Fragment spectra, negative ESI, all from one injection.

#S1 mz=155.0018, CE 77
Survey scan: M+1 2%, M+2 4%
productMz=59.0139 | ab=100 | id=C2H3O2- loss of CH4O3S / productMz=76.9700 | ab=13 | id=CHO2S- loss of C2H6O3
Annotation: Ion formula probably C3H7O5S-. This spectrum alone may not be enough to confirm it. Confidence 0.84. Retention 624 s.
Ranked candidates for C3H8O5S [M-H]-: LLQ, O=S(=O)(O)CC(O)CO, p=45% | 2,2-dihydroxypropane-1-sulfonic acid, CC(O)(O)CS(=O)(=O)O, p=3% | none of these, p=52%

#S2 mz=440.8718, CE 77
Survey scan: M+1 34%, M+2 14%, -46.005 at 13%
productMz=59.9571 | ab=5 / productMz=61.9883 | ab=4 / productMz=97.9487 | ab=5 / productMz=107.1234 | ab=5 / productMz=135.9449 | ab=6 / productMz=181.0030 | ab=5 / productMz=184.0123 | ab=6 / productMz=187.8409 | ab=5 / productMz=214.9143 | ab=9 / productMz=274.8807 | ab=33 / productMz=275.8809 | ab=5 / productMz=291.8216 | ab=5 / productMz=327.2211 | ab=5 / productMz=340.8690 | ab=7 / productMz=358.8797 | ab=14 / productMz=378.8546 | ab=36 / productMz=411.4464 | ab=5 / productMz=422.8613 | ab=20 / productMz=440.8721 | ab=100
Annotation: Reads as inorganic or metal-containing ion. Confidence 0.80. Retention 625 s.

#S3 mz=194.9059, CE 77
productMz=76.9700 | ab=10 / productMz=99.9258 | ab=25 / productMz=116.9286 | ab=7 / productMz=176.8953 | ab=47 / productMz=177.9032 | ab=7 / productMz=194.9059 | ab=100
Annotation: Reads as inorganic or metal-containing ion. Confidence 0.80. Retention 625 s.

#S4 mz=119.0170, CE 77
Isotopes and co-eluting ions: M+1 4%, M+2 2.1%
productMz=59.9673 | ab=4 / productMz=60.9751 | ab=10 | id=CHOS- loss of C3H6O / productMz=61.9884 | ab=3 / productMz=75.9622 | ab=4 / productMz=76.9701 | ab=48 | id=CHO2S- loss of C3H6 / productMz=94.9807 | ab=7 / productMz=101.0065 | ab=3 | id=C4H5OS- loss of H2O / productMz=119.0171 | ab=100 | id=precursor
Annotation: Ion formula probably C4H7O2S-. Likely class: Sulfonyls. Confidence 0.51. Retention 626 s.

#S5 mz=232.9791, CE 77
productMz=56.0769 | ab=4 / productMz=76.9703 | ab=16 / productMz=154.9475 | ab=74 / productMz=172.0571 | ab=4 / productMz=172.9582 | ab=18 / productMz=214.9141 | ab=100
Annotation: Reads as inorganic or metal-containing ion. Confidence 0.80. The spectrum may be mixed. Retention 624 s.

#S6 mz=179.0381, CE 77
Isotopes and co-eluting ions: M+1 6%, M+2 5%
productMz=44.0057 | ab=12 / productMz=59.0139 | ab=100 | id=C2H3O2- / productMz=68.9960 | ab=12 / productMz=77.9217 | ab=11 / productMz=87.0088 | ab=19 | id=C3H3O3- loss of C3H8OS / productMz=170.0051 | ab=11
Annotation: Likely formula C6H12O4S ([M-H]-, ion C6H11O4S-). A better scan would help confirm this. Confidence 0.75. Retention 625 s.

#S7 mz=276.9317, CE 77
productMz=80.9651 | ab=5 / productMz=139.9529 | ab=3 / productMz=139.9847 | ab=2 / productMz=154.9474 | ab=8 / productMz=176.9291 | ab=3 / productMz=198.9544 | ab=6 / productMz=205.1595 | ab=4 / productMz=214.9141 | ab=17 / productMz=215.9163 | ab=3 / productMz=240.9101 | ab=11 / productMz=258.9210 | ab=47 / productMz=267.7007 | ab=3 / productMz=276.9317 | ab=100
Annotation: Reads as inorganic or metal-containing ion. Confidence 0.80. Retention 625 s.

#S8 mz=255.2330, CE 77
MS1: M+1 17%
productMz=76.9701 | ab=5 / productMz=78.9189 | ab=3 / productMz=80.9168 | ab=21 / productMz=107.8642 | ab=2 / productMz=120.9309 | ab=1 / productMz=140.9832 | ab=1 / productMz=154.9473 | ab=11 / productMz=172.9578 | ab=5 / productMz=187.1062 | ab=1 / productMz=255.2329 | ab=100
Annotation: Ion formula C16H31O2-; adduct and structure open. Retention 625 s.

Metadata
Organism: Mus musculus
MS platform: Thermo orbitrap exploris 240
Preparation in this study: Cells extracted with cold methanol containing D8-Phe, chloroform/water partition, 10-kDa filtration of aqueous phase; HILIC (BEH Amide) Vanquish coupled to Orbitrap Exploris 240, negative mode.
This injection: material: differentiated brown adipocytes; time: 2 h; genotype: control (empty vector); treatment: 13C-labelled BCAA (Leu, Ile, Val) tracer; Cell
Dataset: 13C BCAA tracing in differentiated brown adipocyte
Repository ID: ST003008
